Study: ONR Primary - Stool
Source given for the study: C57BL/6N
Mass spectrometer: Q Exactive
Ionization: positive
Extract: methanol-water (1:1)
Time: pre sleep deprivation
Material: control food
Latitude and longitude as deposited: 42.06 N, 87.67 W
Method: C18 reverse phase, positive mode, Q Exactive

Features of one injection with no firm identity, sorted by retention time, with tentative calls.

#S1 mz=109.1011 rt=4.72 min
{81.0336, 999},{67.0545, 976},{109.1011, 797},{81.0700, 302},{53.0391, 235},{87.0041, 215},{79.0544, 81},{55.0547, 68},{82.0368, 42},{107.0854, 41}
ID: Ion formula C8H13+; adduct and structure open. May be an in-source fragment. (p = 1.00).
Annotated peaks: 53.0391 C4H5+ (C4H8 lost) | 55.0547 C4H7+ (C4H6 lost) | 67.0545 C5H7+ (C3H6 lost) | 79.0544 C6H7+ (C2H6 lost) | 81.0700 C6H9+ (C2H4 lost) | 109.1011 C8H13+ (precursor)

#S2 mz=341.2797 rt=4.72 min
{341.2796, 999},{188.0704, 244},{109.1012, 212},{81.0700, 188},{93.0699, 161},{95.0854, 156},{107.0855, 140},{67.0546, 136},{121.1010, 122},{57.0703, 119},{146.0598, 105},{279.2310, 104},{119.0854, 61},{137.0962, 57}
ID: Ion formula probably C19H37N2O3+. This scan alone may not settle the call. (p = 0.83).
Annotated peaks: 57.0703 C4H9+ | 67.0546 C5H7+ | 81.0700 C6H9+ | 93.0699 C7H9+ | 95.0854 C7H11+ | 107.0855 C8H11+ | 109.1012 C8H13+ | 119.0854 C9H11+ | 121.1010 C9H13+ | 137.0962 C9H13O+ | 146.0598 C9H8NO+ | 279.2310 C18H31O2+ (CH6N2O lost) | 341.2796 C19H37N2O3+ (precursor)

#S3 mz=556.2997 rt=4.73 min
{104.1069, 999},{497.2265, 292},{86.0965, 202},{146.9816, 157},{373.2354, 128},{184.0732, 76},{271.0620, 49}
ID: Ion C26H48NNaO8P+, likely [M+Na]+ of C26H48NO8P; structure open. Class: Glycerophospholipids. (p = 0.81).
Annotated peaks: 86.0965 C5H12N+ | 104.1069 C5H14NO+ | 146.9816 C2H5NaO4P+ | 497.2265 C23H39NaO8P+ (C3H9N lost)
Chance of each structure for C26H48NO8P [M+Na]+: CCCCCc1oc(CCCCCCC(=O)OCC(O)COP(=O)([O-])OCC[N+](C)(C)C)c(C)c1C (in silico) 12% | CCCCCc1oc(CCCCCCC(=O)OC(CO)COP(=O)([O-])OCC[N+](C)(C)C)c(C)c1C (in silico) 5% | something else 83%

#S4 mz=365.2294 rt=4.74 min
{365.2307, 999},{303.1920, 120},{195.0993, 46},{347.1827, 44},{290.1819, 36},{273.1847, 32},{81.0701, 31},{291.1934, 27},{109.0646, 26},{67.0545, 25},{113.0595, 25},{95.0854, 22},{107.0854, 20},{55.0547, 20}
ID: Ion formula probably C21H33O5+.

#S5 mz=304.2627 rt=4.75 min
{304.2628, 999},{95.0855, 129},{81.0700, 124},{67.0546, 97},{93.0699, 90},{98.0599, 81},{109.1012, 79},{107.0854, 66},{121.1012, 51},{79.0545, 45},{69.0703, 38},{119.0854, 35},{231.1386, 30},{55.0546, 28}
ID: Ion formula probably C20H34NO+. (p = 0.78).
Annotated peaks: 55.0546 C4H7+ | 67.0546 C5H7+ | 69.0703 C5H9+ | 79.0545 C6H7+ | 81.0700 C6H9+ | 93.0699 C7H9+ | 95.0855 C7H11+ | 98.0599 C5H8NO+ | 107.0854 C8H11+ | 109.1012 C8H13+ | 119.0854 C9H11+ | 121.1012 C9H13+ | 304.2628 C20H34NO+ (precursor)

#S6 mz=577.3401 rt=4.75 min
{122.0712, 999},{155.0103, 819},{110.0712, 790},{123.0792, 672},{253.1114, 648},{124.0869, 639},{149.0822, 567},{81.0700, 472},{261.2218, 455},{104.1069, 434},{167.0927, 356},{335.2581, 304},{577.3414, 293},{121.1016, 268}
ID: By mass alone: 167.0927 C7H11N4O+, 149.0822 C7H9N4+, 124.0869 C6H10N3+, 122.0712 C6H8N3+, 121.1016 C9H13+, 110.0712 C5H8N3+, 104.1069 C5H14NO+, 81.0700 C6H9+. Often a marker: 110.0712 (histidine immonium), 104.1069 (choline); isomers are possible. No formula scored well. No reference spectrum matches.

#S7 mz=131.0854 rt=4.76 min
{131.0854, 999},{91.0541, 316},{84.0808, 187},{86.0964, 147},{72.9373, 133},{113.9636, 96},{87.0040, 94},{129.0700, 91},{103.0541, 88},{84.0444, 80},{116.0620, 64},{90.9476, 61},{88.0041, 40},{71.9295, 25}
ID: Neutral losses: C2H4 to 103.0541. By mass alone: 129.0700 C10H9+, 103.0541 C8H7+, 91.0541 C7H7+. Often a marker: 91.0541 (benzyl or tropylium); isomers are possible. No formula scored well. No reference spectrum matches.

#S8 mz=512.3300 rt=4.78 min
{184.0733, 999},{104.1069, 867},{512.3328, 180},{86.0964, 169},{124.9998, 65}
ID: By mass alone: 104.1069 C5H14NO+, 86.0964 C5H12N+. Often a marker: 104.1069 (choline); isomers are possible. No formula scored well. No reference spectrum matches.

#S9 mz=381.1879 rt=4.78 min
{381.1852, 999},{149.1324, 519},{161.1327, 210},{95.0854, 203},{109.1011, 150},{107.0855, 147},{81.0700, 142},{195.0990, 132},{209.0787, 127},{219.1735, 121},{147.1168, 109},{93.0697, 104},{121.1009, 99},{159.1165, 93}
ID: By mass alone: 161.1327 C12H17+, 159.1165 C12H15+, 149.1324 C11H17+, 147.1168 C11H15+, 121.1009 C9H13+, 109.1011 C8H13+, 107.0855 C8H11+, 95.0854 C7H11+, 93.0697 C7H9+, 81.0700 C6H9+. No formula scored well. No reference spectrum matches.

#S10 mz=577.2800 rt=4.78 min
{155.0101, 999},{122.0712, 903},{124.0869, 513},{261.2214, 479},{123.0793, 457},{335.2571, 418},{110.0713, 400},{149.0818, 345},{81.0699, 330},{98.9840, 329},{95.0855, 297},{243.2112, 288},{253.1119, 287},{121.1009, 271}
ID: Ion formula probably C27H46O11P+. (p = 0.78).
Annotated peaks: 81.0699 C6H9+ | 95.0855 C7H11+ | 98.9840 H4O4P+ | 121.1009 C9H13+ | 155.0101 C3H8O5P+ | 243.2112 C18H27+ | 261.2214 C18H29O+ | 335.2571 C21H35O3+

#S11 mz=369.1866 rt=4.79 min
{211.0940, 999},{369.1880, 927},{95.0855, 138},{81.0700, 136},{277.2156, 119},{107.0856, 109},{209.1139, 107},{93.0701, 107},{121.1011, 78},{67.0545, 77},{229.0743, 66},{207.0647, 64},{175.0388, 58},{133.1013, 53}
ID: By mass alone: 133.1013 C10H13+, 121.1011 C9H13+, 107.0856 C8H11+, 95.0855 C7H11+, 93.0701 C7H9+, 81.0700 C6H9+, 67.0545 C5H7+. No formula scored well. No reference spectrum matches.

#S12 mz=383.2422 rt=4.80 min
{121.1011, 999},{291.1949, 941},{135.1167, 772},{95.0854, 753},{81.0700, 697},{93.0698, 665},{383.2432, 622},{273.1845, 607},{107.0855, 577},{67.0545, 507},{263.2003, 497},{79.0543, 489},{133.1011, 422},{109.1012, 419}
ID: Ion formula probably C21H35O6+. (p = 0.74).
Annotated peaks: 67.0545 C5H7+ | 79.0543 C6H7+ | 81.0700 C6H9+ | 93.0698 C7H9+ | 95.0854 C7H11+ | 107.0855 C8H11+ | 109.1012 C8H13+ | 121.1011 C9H13+ | 133.1011 C10H13+ | 135.1167 C10H15+ | 263.2003 C17H27O2+ | 273.1845 C18H25O2+ | 291.1949 C18H27O3+ (C3H8O3 lost) | 383.2432 C21H35O6+ (precursor)

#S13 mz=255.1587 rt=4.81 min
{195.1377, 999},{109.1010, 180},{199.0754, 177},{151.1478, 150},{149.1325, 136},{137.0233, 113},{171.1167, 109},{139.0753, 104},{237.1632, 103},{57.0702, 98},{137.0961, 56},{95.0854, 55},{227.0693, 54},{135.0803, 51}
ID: Ion C14H23O4+, likely [M+H]+ of C14H22O4; structure open. (p = 0.85).
Annotated peaks: 57.0702 C4H9+ | 95.0854 C7H11+ | 109.1010 C8H13+ | 135.0803 C9H11O+ | 137.0233 C7H5O3+ | 137.0961 C9H13O+ | 139.0753 C8H11O2+ | 149.1325 C11H17+ | 151.1478 C11H19+ | 171.1167 C13H15+ (CH8O4 lost) | 195.1377 C12H19O2+ (C2H4O2 lost)

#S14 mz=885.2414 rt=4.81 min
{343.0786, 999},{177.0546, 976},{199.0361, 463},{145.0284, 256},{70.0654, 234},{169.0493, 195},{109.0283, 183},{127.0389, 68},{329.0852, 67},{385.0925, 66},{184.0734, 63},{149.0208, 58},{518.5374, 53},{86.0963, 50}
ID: By mass alone: 127.0389 C6H7O3+, 109.0283 C6H5O2+, 70.0654 C4H8N+. Often a marker: 70.0654 (proline immonium); isomers are possible. No formula scored well. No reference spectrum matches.

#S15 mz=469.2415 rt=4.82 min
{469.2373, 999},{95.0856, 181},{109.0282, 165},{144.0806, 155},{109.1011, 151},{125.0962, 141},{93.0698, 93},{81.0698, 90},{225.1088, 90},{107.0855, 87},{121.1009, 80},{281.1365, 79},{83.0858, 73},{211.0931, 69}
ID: By mass alone: 144.0806 C10H10N+, 125.0962 C8H13O+, 121.1009 C9H13+, 109.1011 C8H13+, 109.0282 C6H5O2+, 107.0855 C8H11+, 95.0856 C7H11+, 93.0698 C7H9+, 83.0858 C6H11+, 81.0698 C6H9+. No formula scored well. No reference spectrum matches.
